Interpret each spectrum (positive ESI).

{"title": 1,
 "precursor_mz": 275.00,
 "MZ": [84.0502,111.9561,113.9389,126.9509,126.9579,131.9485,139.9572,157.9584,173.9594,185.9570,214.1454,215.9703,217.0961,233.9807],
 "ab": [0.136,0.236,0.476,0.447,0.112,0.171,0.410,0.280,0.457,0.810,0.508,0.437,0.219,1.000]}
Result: Reads as inorganic or metal-containing ion. This scan alone may not settle the call. Estimated probability 0.78. The spectrum may be mixed. Observed at 4.2 min.

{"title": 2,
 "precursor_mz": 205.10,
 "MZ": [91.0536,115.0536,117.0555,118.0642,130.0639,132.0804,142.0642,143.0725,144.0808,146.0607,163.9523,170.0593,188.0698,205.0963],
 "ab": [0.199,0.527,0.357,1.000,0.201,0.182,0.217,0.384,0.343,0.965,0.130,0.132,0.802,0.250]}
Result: No formula scored well. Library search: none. Observed at 4.2 min.

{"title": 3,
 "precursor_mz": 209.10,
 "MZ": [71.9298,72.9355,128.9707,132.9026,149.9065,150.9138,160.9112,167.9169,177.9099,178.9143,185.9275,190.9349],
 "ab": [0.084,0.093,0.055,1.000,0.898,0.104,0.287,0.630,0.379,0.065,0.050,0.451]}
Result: Reads as inorganic or metal-containing ion. Estimated probability 0.80. The spectrum may be mixed. Observed at 4.2 min.

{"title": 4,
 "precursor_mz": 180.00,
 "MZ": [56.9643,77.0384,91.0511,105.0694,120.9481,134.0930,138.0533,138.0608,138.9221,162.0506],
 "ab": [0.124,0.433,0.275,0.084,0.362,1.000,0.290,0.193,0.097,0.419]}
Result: Reads as inorganic or metal-containing ion. This scan alone may not settle the call. Estimated probability 0.78. Observed at 4.2 min.

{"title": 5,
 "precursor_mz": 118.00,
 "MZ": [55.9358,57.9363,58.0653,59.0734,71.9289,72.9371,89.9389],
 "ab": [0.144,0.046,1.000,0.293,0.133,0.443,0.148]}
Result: Reads as inorganic or metal-containing ion. Estimated probability 0.80. Observed at 4.2 min.

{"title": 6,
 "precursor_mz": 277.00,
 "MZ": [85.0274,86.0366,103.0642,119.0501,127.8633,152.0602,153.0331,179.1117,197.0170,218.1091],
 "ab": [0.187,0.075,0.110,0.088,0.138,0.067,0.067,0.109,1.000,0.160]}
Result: Reads as inorganic or metal-containing ion. This scan alone may not settle the call. Estimated probability 0.78. Observed at 4.2 min.

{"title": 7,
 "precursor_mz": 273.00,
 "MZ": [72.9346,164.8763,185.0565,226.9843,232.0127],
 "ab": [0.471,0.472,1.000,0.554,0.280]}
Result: Reads as inorganic or metal-containing ion. This scan alone may not settle the call. Estimated probability 0.78. Observed at 4.2 min.

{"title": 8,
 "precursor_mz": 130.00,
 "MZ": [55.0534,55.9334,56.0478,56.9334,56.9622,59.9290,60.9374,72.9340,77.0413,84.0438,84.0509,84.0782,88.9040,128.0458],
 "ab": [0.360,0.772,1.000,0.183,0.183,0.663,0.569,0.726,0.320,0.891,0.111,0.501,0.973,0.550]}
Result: Reads as inorganic or metal-containing ion. This scan alone may not settle the call. Estimated probability 0.78. Observed at 4.2 min.

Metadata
Organism or sample type: Mus musculus
MS platform: ABI Sciex 5600 TripleTOF
Treatment: none (chow diet)
Material: serum
Genotype: wild type
Sample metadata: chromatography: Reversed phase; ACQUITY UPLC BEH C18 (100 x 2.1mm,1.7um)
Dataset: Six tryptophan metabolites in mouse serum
